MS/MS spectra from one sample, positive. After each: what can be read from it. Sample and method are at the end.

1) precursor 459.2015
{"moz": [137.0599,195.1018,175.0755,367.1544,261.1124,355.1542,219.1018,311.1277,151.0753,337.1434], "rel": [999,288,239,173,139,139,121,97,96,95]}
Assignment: Tentative composition C25H31O8+. Elutes at 288 s.
Fragment ions: 137.0599: C8H9O2+ | 151.0753: C9H11O2+ | 175.0755: C11H11O2+ | 195.1018: C11H15O3+ | 219.1018: C13H15O3+ | 261.1124: C15H17O4+ | 311.1277: C19H19O4+ | 337.1434: C21H21O4+ | 355.1542: C21H23O5+ | 367.1544: C22H23O5+ (loss of C3H8O3)

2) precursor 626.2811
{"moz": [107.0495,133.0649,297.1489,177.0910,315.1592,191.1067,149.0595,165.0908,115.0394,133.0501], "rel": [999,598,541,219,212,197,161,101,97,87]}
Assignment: Tentatively O=C(CCc1ccc(O)cc1)CC(CCc1ccc(O)cc1)OC1OCC(O)C(OC2OC(CO)C(O)C(O)C2O)C1O or a related isomer (C30H40O13, [M+NH4]+). Class: Diarylheptanoids. Elutes at 289 s.
Chance of each structure for C30H40O13 [M+NH4]+: O=C(CCc1ccc(O)cc1)CC(CCc1ccc(O)cc1)OC1OC(CO)C(O)C(O)C1OC1OCC(O)(CO)C1O: 0.05 | O=C(CCc1ccc(O)cc1)CC(CCc1ccc(O)cc1)OC1OC(COC2OC(CO)C(O)C2O)C(O)C(O)C1O: 0.04 | O=C(CCc1ccc(O)cc1)CC(CCc1ccc(O)cc1)OC1OC(COC2OCC(O)(CO)C2O)C(O)C(O)C1O: 0.04 | O=C(CCc1ccc(O)cc1)CC(CCc1ccc(O)cc1)OC1OCC(O)C(OC2OC(CO)C(O)C(O)C2O)C1O: 0.03 | none of these: 0.84
Fragment ions: 107.0495: C7H7O+ | 115.0394: C5H7O3+ | 133.0501: C5H9O4+ | 133.0649: C9H9O+ | 149.0595: C9H9O2+ | 165.0908: C10H13O2+ | 177.0910: C11H13O2+ | 191.1067: C12H15O2+ | 297.1489: C19H21O3+ | 315.1592: C19H23O4+

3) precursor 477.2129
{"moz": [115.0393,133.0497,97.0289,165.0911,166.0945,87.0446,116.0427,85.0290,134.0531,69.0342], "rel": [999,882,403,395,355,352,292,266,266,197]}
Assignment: C25H33O9+; most likely C25H32O9 as [M+H]+. No structure assigned. A better scan would help confirm this. Elutes at 289 s.
Fragment ions: 69.0342: C4H5O+ | 85.0290: C4H5O2+ | 87.0446: C4H7O2+ | 97.0289: C5H5O2+ | 115.0393: C5H7O3+ | 133.0497: C5H9O4+ | 165.0911: C10H13O2+

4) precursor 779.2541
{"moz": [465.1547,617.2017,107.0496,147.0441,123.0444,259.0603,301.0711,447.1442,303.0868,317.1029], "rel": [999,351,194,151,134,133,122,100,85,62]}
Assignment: Tentative composition C40H43O16+. Elutes at 290 s.
Fragment ions: 107.0496: C7H7O+ | 123.0444: C7H7O2+ | 147.0441: C9H7O2+ | 259.0603: C14H11O5+ | 301.0711: C16H13O6+ | 303.0868: C16H15O6+ | 317.1029: C17H17O6+ | 447.1442: C26H23O7+ | 465.1547: C26H25O8+ | 617.2017: C34H33O11+

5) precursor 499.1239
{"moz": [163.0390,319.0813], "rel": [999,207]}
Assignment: [M+H-H2O]+ of C25H24O12; best candidate, uncertain: Isochlorogenic acid A, O=C(C=Cc1ccc(O)c(O)c1)OC1CC(O)(C(=O)O)CC(OC(=O)C=Cc2ccc(O)c(O)c2)C1O. Elutes at 296 s.
Chance of each structure: Isochlorogenic acid A, O=C(C=Cc1ccc(O)c(O)c1)OC1CC(O)(C(=O)O)CC(OC(=O)C=Cc2ccc(O)c(O)c2)C1O as [M+H-H2O]+: 0.51 | 3,4-di-O-caffeoylquinic acid, O=C(C=Cc1ccc(O)c(O)c1)OC1CC(O)(C(=O)O)CC(O)C1OC(=O)C=Cc1ccc(O)c(O)c1 as [M+H-H2O]+: 0.06 | Cynarin, O=C(C=Cc1ccc(O)c(O)c1)OC1CC(OC(=O)C=Cc2ccc(O)c(O)c2)(C(=O)O)CC(O)C1O as [M+H-H2O]+: 0.06 | 3,4-Dicaffeoyl-1,5-quinolactone, O=C(C=Cc1ccc(O)c(O)c1)OC1CC2(O)CC(OC2=O)C1OC(=O)C=Cc1ccc(O)c(O)c1 as [M+H]+: 0.05 | none of these: 0.32
Fragment ions: 163.0390: C9H7O3+ | 319.0813: C16H15O7+

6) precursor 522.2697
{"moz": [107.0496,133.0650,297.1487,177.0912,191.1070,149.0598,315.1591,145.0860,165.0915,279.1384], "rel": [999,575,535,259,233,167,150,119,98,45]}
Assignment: C27H40NO9+; most likely C27H36O9 as [M+NH4]+. No structure assigned. Elutes at 297 s.
Fragment ions: 107.0496: C7H7O+ | 133.0650: C9H9O+ | 145.0860: C7H13O3+ | 149.0598: C9H9O2+ | 165.0915: C10H13O2+ | 177.0912: C11H13O2+ | 191.1070: C12H15O2+ | 279.1384: C19H19O2+ | 297.1487: C19H21O3+ | 315.1591: C19H23O4+

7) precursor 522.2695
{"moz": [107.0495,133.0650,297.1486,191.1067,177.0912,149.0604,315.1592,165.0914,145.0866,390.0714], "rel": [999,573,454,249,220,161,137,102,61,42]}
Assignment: C27H40NO9+; most likely C27H36O9 as [M+NH4]+. No structure assigned. Elutes at 298 s.
Fragment ions: 107.0495: C7H7O+ | 133.0650: C9H9O+ | 145.0866: C7H13O3+ | 149.0604: C9H9O2+ | 165.0914: C10H13O2+ | 177.0912: C11H13O2+ | 191.1067: C12H15O2+ | 297.1486: C19H21O3+ | 315.1592: C19H23O4+

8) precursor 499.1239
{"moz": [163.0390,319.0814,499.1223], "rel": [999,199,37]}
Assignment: [M+H-H2O]+ of C25H24O12; best candidate, uncertain: Isochlorogenic acid A, O=C(C=Cc1ccc(O)c(O)c1)OC1CC(O)(C(=O)O)CC(OC(=O)C=Cc2ccc(O)c(O)c2)C1O. Class: Organooxygen compounds. Elutes at 300 s.
Chance of each structure: Isochlorogenic acid A, O=C(C=Cc1ccc(O)c(O)c1)OC1CC(O)(C(=O)O)CC(OC(=O)C=Cc2ccc(O)c(O)c2)C1O as [M+H-H2O]+: 0.51 | 3,4-di-O-caffeoylquinic acid, O=C(C=Cc1ccc(O)c(O)c1)OC1CC(O)(C(=O)O)CC(O)C1OC(=O)C=Cc1ccc(O)c(O)c1 as [M+H-H2O]+: 0.06 | Cynarin, O=C(C=Cc1ccc(O)c(O)c1)OC1CC(OC(=O)C=Cc2ccc(O)c(O)c2)(C(=O)O)CC(O)C1O as [M+H-H2O]+: 0.06 | 3,4-Dicaffeoyl-1,5-quinolactone, O=C(C=Cc1ccc(O)c(O)c1)OC1CC2(O)CC(OC2=O)C1OC(=O)C=Cc1ccc(O)c(O)c1 as [M+H]+: 0.05 | none of these: 0.32
Fragment ions: 163.0390: C9H7O3+ | 319.0814: C16H15O7+ | 499.1223: C25H23O11+ (precursor)

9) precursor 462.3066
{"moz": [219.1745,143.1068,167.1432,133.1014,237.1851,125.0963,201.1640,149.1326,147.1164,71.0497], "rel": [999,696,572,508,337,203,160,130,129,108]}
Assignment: C23H44NO8+; most likely C23H40O8 as [M+NH4]+. No structure assigned. Elutes at 301 s.
Fragment ions: 71.0497: C4H7O+ | 125.0963: C8H13O+ | 133.1014: C10H13+ | 143.1068: C8H15O2+ | 147.1164: C11H15+ | 149.1326: C11H17+ | 167.1432: C11H19O+ | 201.1640: C15H21+ | 219.1745: C15H23O+ | 237.1851: C15H25O2+

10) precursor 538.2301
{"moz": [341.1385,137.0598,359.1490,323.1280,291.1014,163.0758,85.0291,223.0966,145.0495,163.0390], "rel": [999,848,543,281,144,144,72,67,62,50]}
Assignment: Tentatively Matairesinoside, COc1cc(CC2COC(=O)C2Cc2ccc(OC3OC(CO)C(O)C(O)C3O)c(OC)c2)ccc1O or a related isomer (C26H32O11, [M+NH4]+). Elutes at 302 s.
Chance of each structure for C26H32O11 [M+NH4]+: Matairesinoside, COc1cc(CC2COC(=O)C2Cc2ccc(OC3OC(CO)C(O)C(O)C3O)c(OC)c2)ccc1O: 0.53 | Styraxlignolide d, COc1cc(CC2C(=O)OCC2Cc2ccc(OC3OC(CO)C(O)C(O)C3O)c(OC)c2)ccc1O: 0.08 | none of these: 0.39
Fragment ions: 85.0291: C4H5O2+ | 137.0598: C8H9O2+ | 145.0495: C6H9O4+ | 163.0390: C9H7O3+ | 163.0758: C10H11O2+ | 223.0966: C12H15O4+ | 291.1014: C19H15O3+ | 341.1385: C20H21O5+ | 359.1490: C20H23O6+

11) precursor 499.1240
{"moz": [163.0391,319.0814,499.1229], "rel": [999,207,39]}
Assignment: [M+H-H2O]+ of C25H24O12; best candidate, uncertain: Isochlorogenic acid A, O=C(C=Cc1ccc(O)c(O)c1)OC1CC(O)(C(=O)O)CC(OC(=O)C=Cc2ccc(O)c(O)c2)C1O. Class: Organooxygen compounds. Elutes at 302 s.
Chance of each structure: Isochlorogenic acid A, O=C(C=Cc1ccc(O)c(O)c1)OC1CC(O)(C(=O)O)CC(OC(=O)C=Cc2ccc(O)c(O)c2)C1O as [M+H-H2O]+: 0.51 | 3,4-di-O-caffeoylquinic acid, O=C(C=Cc1ccc(O)c(O)c1)OC1CC(O)(C(=O)O)CC(O)C1OC(=O)C=Cc1ccc(O)c(O)c1 as [M+H-H2O]+: 0.06 | Cynarin, O=C(C=Cc1ccc(O)c(O)c1)OC1CC(OC(=O)C=Cc2ccc(O)c(O)c2)(C(=O)O)CC(O)C1O as [M+H-H2O]+: 0.06 | 3,4-Dicaffeoyl-1,5-quinolactone, O=C(C=Cc1ccc(O)c(O)c1)OC1CC2(O)CC(OC2=O)C1OC(=O)C=Cc1ccc(O)c(O)c1 as [M+H]+: 0.05 | none of these: 0.32
Fragment ions: 163.0391: C9H7O3+ | 319.0814: C16H15O7+ | 499.1229: C25H23O11+ (precursor)

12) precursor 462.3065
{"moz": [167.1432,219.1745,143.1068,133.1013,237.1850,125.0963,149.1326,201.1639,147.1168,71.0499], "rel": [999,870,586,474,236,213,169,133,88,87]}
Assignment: C23H44NO8+; most likely C23H40O8 as [M+NH4]+. No structure assigned. Elutes at 304 s.
Fragment ions: 71.0499: C4H7O+ | 125.0963: C8H13O+ | 133.1013: C10H13+ | 143.1068: C8H15O2+ | 147.1168: C11H15+ | 149.1326: C11H17+ | 167.1432: C11H19O+ | 201.1639: C15H21+ | 219.1745: C15H23O+ | 237.1850: C15H25O2+

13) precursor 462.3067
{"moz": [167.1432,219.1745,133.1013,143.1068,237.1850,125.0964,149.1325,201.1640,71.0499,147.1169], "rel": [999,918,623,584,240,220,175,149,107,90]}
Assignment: C23H44NO8+; most likely C23H40O8 as [M+NH4]+. No structure assigned. Elutes at 305 s.
Fragment ions: 71.0499: C4H7O+ | 125.0964: C8H13O+ | 133.1013: C10H13+ | 143.1068: C8H15O2+ | 147.1169: C11H15+ | 149.1325: C11H17+ | 167.1432: C11H19O+ | 201.1640: C15H21+ | 219.1745: C15H23O+ | 237.1850: C15H25O2+

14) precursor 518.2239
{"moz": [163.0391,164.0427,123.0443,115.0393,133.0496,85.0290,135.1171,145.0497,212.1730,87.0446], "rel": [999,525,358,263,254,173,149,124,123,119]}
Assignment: Tentative composition C23H36NO12+. Elutes at 305 s.
Fragment ions: 85.0290: C4H5O2+ | 87.0446: C4H7O2+ | 115.0393: C5H7O3+ | 123.0443: C7H7O2+ | 133.0496: C5H9O4+ | 135.1171: C10H15+ | 145.0497: C6H9O4+ | 163.0391: C9H7O3+

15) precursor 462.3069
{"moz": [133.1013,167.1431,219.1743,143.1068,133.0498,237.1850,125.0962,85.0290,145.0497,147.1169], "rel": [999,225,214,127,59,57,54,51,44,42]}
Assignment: Tentative composition C23H44NO8+. Elutes at 306 s.
Fragment ions: 85.0290: C4H5O2+ | 125.0962: C8H13O+ | 133.0498: C5H9O4+ | 133.1013: C10H13+ | 143.1068: C8H15O2+ | 145.0497: C6H9O4+ | 147.1169: C11H15+ | 167.1431: C11H19O+ | 219.1743: C15H23O+ | 237.1850: C15H25O2+

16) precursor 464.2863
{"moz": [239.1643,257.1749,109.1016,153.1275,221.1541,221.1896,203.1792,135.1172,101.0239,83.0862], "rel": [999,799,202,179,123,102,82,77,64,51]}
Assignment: Candidate ion formulas, none certain: C22H42NO9+ (score 0.58, explains 100%); C23H46NO4S2+ (score 0.10, explains 100%). If right, neutral C22H38O9, [M+NH4]+. Assuming C22H42NO9+: assigned ions: 257.1749 C14H25O4+, 239.1643 C14H23O3+, 221.1896 C15H25O+, 221.1541 C14H21O2+, 203.1792 C15H23+, 153.1275 C10H17O+, 135.1172 C10H15+, 109.1016 C8H13+, 101.0239 C4H5O3+, 83.0862 C6H11+. Elutes at 309 s.

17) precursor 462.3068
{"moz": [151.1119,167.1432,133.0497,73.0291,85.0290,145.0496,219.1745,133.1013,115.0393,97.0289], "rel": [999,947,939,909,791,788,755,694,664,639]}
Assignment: Tentative composition C23H44NO8+. Elutes at 310 s.
Fragment ions: 73.0291: C3H5O2+ | 85.0290: C4H5O2+ | 97.0289: C5H5O2+ | 115.0393: C5H7O3+ | 133.0497: C5H9O4+ | 133.1013: C10H13+ | 145.0496: C6H9O4+ | 151.1119: C10H15O+ | 167.1432: C11H19O+ | 219.1745: C15H23O+

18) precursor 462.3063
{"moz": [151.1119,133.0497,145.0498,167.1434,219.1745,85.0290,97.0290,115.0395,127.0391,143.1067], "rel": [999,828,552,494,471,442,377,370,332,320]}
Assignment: Tentative composition C23H44NO8+. Elutes at 313 s.
Fragment ions: 85.0290: C4H5O2+ | 97.0290: C5H5O2+ | 115.0395: C5H7O3+ | 127.0391: C6H7O3+ | 133.0497: C5H9O4+ | 143.1067: C8H15O2+ | 145.0498: C6H9O4+ | 151.1119: C10H15O+ | 167.1434: C11H19O+ | 219.1745: C15H23O+

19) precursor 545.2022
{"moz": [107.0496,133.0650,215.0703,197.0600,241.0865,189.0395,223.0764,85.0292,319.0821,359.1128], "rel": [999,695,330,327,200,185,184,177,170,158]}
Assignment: Tentative composition C28H33O11+. Elutes at 313 s.
Fragment ions: 85.0292: C4H5O2+ | 107.0496: C7H7O+ | 133.0650: C9H9O+ | 189.0395: C7H9O6+ | 197.0600: C13H9O2+ | 215.0703: C13H11O3+ | 223.0764: C15H11O2+ | 241.0865: C15H13O3+ | 319.0821: C16H15O7+ | 359.1128: C19H19O7+

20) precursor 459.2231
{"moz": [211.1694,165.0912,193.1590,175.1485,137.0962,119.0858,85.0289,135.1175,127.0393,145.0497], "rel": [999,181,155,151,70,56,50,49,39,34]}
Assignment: Tentatively CC1=CC(=O)CC(C)(C)C1CCC(C)OC1OC(COC(=O)CC(=O)O)C(O)C(O)C1O or a related isomer (C22H34O10, [M+H]+). Elutes at 314 s.
Chance of each structure for C22H34O10 [M+H]+: CC1=CC(=O)CC(C)(C)C1CCC(C)OC1OC(COC(=O)CC(=O)O)C(O)C(O)C1O: 0.66 | none of these: 0.34
Fragment ions: 85.0289: C4H5O2+ | 119.0858: C9H11+ | 135.1175: C10H15+ | 137.0962: C9H13O+ | 165.0912: C10H13O2+ | 175.1485: C13H19+ | 193.1590: C13H21O+ | 211.1694: C13H23O2+

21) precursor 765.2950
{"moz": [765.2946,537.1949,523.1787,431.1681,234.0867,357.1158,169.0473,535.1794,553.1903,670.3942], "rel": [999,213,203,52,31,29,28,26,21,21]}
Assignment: C35H50NaO17+; most likely C35H50O17 as [M+Na]+. No structure assigned. This ion alone may not settle the call. Elutes at 315 s.
Fragment ions: 169.0473: C6H10NaO4+ | 234.0867: C11H15NaO4+• | 357.1158: C14H22NaO9+ | 431.1681: C21H28NaO8+ | 523.1787: C23H32NaO12+ | 765.2946: C35H50NaO17+ (precursor)

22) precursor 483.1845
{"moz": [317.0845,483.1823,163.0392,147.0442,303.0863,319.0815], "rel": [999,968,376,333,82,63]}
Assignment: C21H32NaO11+; most likely C21H32O11 as [M+Na]+. No structure assigned. A better scan would help confirm this. Elutes at 317 s.
Fragment ions: 147.0442: C9H7O2+ | 163.0392: C9H7O3+ | 317.0845: C11H18NaO9+ | 483.1823: C21H32NaO11+ (precursor)

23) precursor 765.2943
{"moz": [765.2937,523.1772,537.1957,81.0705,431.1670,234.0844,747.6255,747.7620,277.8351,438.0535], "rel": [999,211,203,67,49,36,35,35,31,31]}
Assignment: C35H50NaO17+; most likely C35H50O17 as [M+Na]+. No structure assigned. This ion alone may not settle the call. Elutes at 317 s.
Fragment ions: 81.0705: C6H9+ | 431.1670: C21H28NaO8+ | 523.1772: C23H32NaO12+ | 765.2937: C35H50NaO17+ (precursor)

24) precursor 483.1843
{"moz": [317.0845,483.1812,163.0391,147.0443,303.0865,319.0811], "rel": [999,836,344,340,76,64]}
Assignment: C21H32NaO11+; most likely C21H32O11 as [M+Na]+. No structure assigned. A better scan would help confirm this. Elutes at 320 s.
Fragment ions: 147.0443: C9H7O2+ | 163.0391: C9H7O3+ | 317.0845: C11H18NaO9+ | 483.1812: C21H32NaO11+ (precursor)

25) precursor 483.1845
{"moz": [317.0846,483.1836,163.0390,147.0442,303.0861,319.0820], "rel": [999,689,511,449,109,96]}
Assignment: C21H32NaO11+; most likely C21H32O11 as [M+Na]+. No structure assigned. A better scan would help confirm this. Elutes at 321 s.
Fragment ions: 147.0442: C9H7O2+ | 163.0390: C9H7O3+ | 317.0846: C11H18NaO9+ | 483.1836: C21H32NaO11+ (precursor)

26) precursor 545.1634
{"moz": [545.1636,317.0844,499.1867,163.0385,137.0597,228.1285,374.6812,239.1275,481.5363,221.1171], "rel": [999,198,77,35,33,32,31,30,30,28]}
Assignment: Tentative composition C25H30NaO12+. Elutes at 321 s.
Fragment ions: 137.0597: C8H9O2+ | 163.0385: C9H7O3+ | 221.1171: C13H17O3+ | 239.1275: C13H19O4+ | 317.0844: C11H18NaO9+ | 545.1636: C25H30NaO12+ (precursor)

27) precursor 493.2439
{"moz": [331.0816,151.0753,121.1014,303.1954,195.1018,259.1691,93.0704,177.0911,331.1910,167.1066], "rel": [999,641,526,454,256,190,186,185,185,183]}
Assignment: The ion is C26H37O9+. A better scan would help confirm this. Elutes at 323 s.
Fragment ions: 93.0704: C7H9+ | 121.1014: C9H13+ | 151.0753: C9H11O2+ | 167.1066: C10H15O2+ | 177.0911: C11H13O2+ | 195.1018: C11H15O3+ | 259.1691: C17H23O2+ | 303.1954: C19H27O3+ | 331.1910: C20H27O4+

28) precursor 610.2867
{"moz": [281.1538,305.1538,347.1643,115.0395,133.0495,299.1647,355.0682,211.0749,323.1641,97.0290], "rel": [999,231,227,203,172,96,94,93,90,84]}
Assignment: Tentatively Aceroside III, OCC1(O)COC(OCC2OC(OC3CCCCc4ccc(O)c(c4)Oc4ccc(cc4)CC3)C(O)C(O)C2O)C1O or a related isomer (C30H40O12, [M+NH4]+). Elutes at 324 s.
Chance of each structure for C30H40O12 [M+NH4]+: Aceroside III, OCC1(O)COC(OCC2OC(OC3CCCCc4ccc(O)c(c4)Oc4ccc(cc4)CC3)C(O)C(O)C2O)C1O: 0.34 | OCC1(O)COC(OCC2OC(OC3CCCCc4ccc(O)c(c4)Oc4cccc(c4)CC3)C(O)C(O)C2O)C1O: 0.13 | none of these: 0.53
Fragment ions: 97.0290: C5H5O2+ | 115.0395: C5H7O3+ | 133.0495: C5H9O4+ | 211.0749: C14H11O2+ | 281.1538: C19H21O2+ | 299.1647: C19H23O3+ | 305.1538: C21H21O2+ | 323.1641: C21H23O3+

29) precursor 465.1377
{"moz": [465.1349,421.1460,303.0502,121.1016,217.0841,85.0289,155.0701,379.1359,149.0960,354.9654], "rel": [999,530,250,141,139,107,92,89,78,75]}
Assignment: Low-mass fragments fit 121.1016 C9H13+, 85.0289 C4H5O2+. Elutes at 325 s.

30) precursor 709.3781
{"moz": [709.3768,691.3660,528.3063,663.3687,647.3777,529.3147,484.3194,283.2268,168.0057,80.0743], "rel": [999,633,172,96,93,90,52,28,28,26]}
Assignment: Tentative composition C35H58NaO13+. A better scan would help confirm this. Elutes at 327 s.
Fragment ions: 283.2268: C17H31O3+ | 528.3063: C29H45NaO7+• | 529.3147: C29H46NaO7+ | 647.3777: C34H56NaO10+ (loss of CH2O3) | 663.3687: C34H56NaO11+ (loss of CH2O2) | 691.3660: C35H56NaO12+ (loss of H2O) | 709.3768: C35H58NaO13+ (precursor)

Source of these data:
Species: Betula populifolia
Instrument: Orbitrap Fusion
Setting: botanical garden, adult live plants
Material: stem
Data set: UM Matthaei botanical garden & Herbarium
